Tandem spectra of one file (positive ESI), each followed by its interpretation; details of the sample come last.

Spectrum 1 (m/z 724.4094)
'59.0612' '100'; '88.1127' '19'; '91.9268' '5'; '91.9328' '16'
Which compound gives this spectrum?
Fragments with one fitting formula: 88.1127 C5H14N+, 59.0612 C2H7N2+. Elutes at 6.0 min.

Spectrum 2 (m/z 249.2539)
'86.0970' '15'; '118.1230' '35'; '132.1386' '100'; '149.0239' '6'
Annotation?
Fragments with one fitting formula: 132.1386 C7H18NO+, 118.1230 C6H16NO+. Elutes at 6.0 min.

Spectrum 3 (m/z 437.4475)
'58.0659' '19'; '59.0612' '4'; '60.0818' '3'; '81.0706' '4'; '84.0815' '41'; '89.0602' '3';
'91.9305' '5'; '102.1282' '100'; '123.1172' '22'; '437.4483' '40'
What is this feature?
Tentative formulas, best first: C28H57N2O+ 0.55. If right, neutral C28H56N2O, [M+H]+. If C28H57N2O+: fragment formulas: 123.1172 C9H15+, 102.1282 C6H16N+, 84.0815 C5H10N+, 81.0706 C6H9+, 58.0659 C3H8N+. Elutes at 6.0 min.

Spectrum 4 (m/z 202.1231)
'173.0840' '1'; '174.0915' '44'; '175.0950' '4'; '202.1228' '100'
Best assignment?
Tentatively 6-ethoxy-2,4-dimethylquinoline, CCOc1ccc2nc(C)cc(C)c2c1 (C13H15NO, [M+H]+). Elutes at 6.1 min.
Structure candidates for C13H15NO [M+H]+, most likely first: 6-ethoxy-2,4-dimethylquinoline, CCOc1ccc2nc(C)cc(C)c2c1: 66%; something else: 34%
Fragment ions: 174.0915: C11H12NO+ (loss of C2H4); 202.1228: C13H16NO+ precursor

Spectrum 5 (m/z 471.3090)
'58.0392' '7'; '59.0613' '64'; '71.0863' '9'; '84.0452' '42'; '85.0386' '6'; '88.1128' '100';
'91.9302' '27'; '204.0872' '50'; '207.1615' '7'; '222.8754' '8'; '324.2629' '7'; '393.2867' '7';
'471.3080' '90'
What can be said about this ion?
Best ion formula, uncertain: C24H48KO6+. Another ion of the same compound would help confirm this. Some main peaks are unassigned, so the spectrum may be mixed. Elutes at 6.1 min.

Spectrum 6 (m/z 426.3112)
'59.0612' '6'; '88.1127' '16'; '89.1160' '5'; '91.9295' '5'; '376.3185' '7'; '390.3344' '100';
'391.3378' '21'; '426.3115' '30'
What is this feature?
Neutral losses: HCl to 390.3344. Fragments with one fitting formula: 88.1127 C5H14N+, 59.0612 C2H7N2+. Elutes at 6.1 min.

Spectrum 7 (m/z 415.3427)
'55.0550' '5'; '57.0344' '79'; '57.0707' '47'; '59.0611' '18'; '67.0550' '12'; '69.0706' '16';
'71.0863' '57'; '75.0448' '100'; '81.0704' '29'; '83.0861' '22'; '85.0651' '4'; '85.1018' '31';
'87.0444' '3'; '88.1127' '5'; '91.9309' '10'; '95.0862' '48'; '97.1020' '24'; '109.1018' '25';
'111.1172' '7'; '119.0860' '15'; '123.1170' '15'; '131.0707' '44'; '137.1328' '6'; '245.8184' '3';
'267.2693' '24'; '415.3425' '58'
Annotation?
C24H47O5+; most likely C24H46O5 as [M+H]+. No structure assigned. Likely class: Glycerolipids. Elutes at 6.1 min.
Structure candidates for C24H48O6 [M+H-H2O]+, most likely first: 3-(2,3-Dihydroxypropoxy)-2-hydroxypropyl stearate, CCCCCCCCCCCCCCCCCC(=O)OCC(O)COCC(O)CO: 11%; [2-(2,3-dihydroxypropoxy)-3-hydroxypropyl] octadecanoate, CCCCCCCCCCCCCCCCCC(=O)OCC(CO)OCC(O)CO: 3%; something else: 86%
Fragment ions: 55.0550: C4H7+; 57.0344: C3H5O+; 57.0707: C4H9+; 67.0550: C5H7+; 69.0706: C5H9+; 71.0863: C5H11+; 75.0448: C3H7O2+; 81.0704: C6H9+; 83.0861: C6H11+; 85.1018: C6H13+; 95.0862: C7H11+; 97.1020: C7H13+; 109.1018: C8H13+; 111.1172: C8H15+; 119.0860: C9H11+; 123.1170: C9H15+; 131.0707: C6H11O3+; 137.1328: C10H17+; 267.2693: C18H35O+; 415.3425: C24H47O5+ precursor

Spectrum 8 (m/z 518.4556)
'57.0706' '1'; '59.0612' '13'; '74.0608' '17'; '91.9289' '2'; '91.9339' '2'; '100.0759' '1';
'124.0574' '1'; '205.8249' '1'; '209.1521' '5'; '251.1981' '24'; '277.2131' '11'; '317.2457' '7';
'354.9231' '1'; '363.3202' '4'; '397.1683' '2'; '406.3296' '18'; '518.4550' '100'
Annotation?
Fragments with one fitting formula: 74.0608 C3H8NO+, 59.0612 C2H7N2+, 57.0706 C4H9+. Elutes at 6.1 min.

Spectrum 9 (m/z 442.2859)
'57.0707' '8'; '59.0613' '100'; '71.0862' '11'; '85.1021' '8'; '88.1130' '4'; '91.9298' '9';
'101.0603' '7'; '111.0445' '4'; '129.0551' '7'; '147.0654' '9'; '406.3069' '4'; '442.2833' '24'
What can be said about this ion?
Fragments with one fitting formula: 85.1021 C6H13+, 71.0862 C5H11+, 59.0613 C2H7N2+, 57.0707 C4H9+. Elutes at 6.1 min.

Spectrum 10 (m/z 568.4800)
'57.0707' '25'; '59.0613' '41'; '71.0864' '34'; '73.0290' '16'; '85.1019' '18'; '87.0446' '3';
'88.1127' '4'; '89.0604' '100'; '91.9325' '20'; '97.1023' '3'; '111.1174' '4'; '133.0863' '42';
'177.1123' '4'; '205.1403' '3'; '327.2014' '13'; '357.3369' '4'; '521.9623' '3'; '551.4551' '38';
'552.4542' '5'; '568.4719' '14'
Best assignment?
[M+NH4]+ of C30H62O8; a weak lead is CCCCCCCCCCCCCCCCOCCOCCOCCOCCOCCOCCOCCO or something close to it. Elutes at 6.1 min.
Structure candidates for C30H62O8 [M+NH4]+, most likely first: CCCCCCCCCCCCCCCCOCCOCCOCCOCCOCCOCCOCCO: 61%; something else: 39%
Fragment ions: 57.0707: C4H9+; 71.0864: C5H11+; 73.0290: C3H5O2+; 85.1019: C6H13+; 327.2014: C14H31O8+; 551.4551: C30H63O8+ (loss of NH3); 552.4542: C29H62NO8+ (loss of CH4)

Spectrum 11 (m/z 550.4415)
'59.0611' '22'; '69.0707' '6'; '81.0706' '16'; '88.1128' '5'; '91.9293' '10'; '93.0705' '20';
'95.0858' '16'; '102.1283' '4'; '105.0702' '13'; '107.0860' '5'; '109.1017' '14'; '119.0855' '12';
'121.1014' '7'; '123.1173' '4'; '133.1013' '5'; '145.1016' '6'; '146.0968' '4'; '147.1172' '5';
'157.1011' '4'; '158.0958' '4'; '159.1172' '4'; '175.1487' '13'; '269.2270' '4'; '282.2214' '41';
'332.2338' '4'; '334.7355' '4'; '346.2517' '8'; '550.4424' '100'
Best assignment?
Fragments with one fitting formula: 159.1172 C12H15+, 147.1172 C11H15+, 146.0968 C10H12N+, 145.1016 C11H13+, 123.1173 C9H15+, 121.1014 C9H13+, 109.1017 C8H13+, 107.0860 C8H11+, 105.0702 C8H9+, 102.1283 C6H16N+, 95.0858 C7H11+, 93.0705 C7H9+, 88.1128 C5H14N+, 81.0706 C6H9+, 69.0707 C5H9+, 59.0611 C2H7N2+. Elutes at 6.2 min.

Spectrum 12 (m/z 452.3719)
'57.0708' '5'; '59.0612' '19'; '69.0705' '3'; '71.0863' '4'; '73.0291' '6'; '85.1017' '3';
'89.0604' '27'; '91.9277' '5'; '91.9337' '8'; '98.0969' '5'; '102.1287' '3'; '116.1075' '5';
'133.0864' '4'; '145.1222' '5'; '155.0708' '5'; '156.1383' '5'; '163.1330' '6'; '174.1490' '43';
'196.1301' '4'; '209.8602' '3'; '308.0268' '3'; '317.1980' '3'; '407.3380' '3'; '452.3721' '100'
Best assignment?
C25H51NNaO4+; most likely C25H51NO4 as [M+Na]+. No structure assigned. Likely class: Fatty Acyls. Another ion of the same compound would help confirm this. Elutes at 6.2 min.
Fragment ions: 57.0708: C4H9+; 69.0705: C5H9+; 71.0863: C5H11+; 73.0291: C3H5O2+; 85.1017: C6H13+; 98.0969: C6H12N+; 102.1287: C6H16N+; 116.1075: C6H14NO+; 145.1222: C8H17O2+; 155.0708: C8H11O3+; 156.1383: C9H18NO+; 163.1330: C8H19O3+; 174.1490: C9H20NO2+; 452.3721: C25H51NNaO4+ precursor

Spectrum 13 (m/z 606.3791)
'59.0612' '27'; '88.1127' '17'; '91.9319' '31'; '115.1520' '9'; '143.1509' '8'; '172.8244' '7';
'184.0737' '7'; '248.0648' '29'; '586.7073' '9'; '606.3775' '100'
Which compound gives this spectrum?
Fragments with one fitting formula: 88.1127 C5H14N+, 59.0612 C2H7N2+. Elutes at 6.2 min.

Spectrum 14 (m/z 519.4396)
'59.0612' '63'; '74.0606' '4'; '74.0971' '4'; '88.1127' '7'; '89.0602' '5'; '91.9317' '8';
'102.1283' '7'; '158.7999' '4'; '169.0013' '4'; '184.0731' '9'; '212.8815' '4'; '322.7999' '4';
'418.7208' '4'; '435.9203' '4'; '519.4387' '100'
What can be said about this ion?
Ion formula C31H60NaO4+; adduct and structure open. Another ion of the same compound would help confirm this. Elutes at 6.3 min.

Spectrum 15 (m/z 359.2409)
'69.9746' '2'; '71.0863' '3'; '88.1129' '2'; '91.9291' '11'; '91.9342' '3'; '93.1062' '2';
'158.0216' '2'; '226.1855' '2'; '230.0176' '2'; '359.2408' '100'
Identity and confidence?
Ion formula C17H36NaO6+; adduct and structure open. Another ion of the same compound would help confirm this. Elutes at 6.3 min.

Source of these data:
Organism: Homo sapiens
MS platform: Q-Exactive
Preparation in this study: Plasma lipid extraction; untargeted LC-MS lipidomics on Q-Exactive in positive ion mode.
Clinical group: normal control
Material: plasma
Method: positive mode LC-MS, Q-Exactive
Project: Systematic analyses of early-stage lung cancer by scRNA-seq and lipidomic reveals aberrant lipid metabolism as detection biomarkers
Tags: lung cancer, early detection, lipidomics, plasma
